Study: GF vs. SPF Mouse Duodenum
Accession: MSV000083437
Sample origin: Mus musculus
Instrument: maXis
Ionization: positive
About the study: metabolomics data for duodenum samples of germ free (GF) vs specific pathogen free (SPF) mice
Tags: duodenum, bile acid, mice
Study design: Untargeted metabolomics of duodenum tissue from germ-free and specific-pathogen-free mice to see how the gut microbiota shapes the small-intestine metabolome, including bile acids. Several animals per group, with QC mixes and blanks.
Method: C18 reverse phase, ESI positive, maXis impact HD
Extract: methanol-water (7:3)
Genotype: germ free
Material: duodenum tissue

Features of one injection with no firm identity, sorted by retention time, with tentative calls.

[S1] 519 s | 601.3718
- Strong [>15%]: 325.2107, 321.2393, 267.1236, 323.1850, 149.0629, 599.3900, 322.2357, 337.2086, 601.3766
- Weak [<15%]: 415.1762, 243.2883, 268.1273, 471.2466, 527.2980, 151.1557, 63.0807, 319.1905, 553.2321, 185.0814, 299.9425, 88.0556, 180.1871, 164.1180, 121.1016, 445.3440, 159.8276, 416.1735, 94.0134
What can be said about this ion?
By mass alone: 164.1180 C9H14N3+, 121.1016 C9H13+.

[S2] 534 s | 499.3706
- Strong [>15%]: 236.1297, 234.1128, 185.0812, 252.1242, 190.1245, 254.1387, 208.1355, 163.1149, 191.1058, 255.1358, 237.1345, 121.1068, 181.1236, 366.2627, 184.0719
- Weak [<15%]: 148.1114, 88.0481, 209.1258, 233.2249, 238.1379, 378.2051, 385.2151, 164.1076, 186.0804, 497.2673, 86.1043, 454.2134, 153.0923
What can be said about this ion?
By mass alone: 164.1076 C10H14NO+, 148.1114 C10H14N+.

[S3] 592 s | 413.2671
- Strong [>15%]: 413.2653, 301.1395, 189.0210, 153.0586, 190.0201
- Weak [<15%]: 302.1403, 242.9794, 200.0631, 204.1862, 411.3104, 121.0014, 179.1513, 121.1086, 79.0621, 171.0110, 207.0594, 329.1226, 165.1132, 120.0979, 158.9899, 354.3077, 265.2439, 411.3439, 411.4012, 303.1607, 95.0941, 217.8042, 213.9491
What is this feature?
Ion formula probably C24H38NaO4+.

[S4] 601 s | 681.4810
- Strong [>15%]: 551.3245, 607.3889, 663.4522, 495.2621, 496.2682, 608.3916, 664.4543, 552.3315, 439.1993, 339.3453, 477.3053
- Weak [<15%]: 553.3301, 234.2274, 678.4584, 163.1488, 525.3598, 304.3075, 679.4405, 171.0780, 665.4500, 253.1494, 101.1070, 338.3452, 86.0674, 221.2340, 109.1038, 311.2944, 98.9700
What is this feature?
Ion formula probably C42H67NO4P+. The selected precursor is its M+1 isotope peak.

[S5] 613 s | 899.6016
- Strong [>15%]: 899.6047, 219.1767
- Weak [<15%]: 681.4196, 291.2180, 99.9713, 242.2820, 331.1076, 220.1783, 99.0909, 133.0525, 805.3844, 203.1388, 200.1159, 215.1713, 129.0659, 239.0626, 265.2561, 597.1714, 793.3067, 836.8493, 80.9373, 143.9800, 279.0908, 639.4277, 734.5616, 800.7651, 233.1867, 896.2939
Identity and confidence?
By mass alone: 129.0659 C5H9N2O2+, 99.0909 C5H11N2+.

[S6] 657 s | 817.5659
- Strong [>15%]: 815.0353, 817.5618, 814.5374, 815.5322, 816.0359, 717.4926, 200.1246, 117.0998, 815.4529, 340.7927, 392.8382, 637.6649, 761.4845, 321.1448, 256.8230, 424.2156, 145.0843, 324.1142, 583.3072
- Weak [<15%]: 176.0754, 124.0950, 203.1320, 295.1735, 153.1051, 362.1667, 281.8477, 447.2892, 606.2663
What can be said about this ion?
Unassigned.
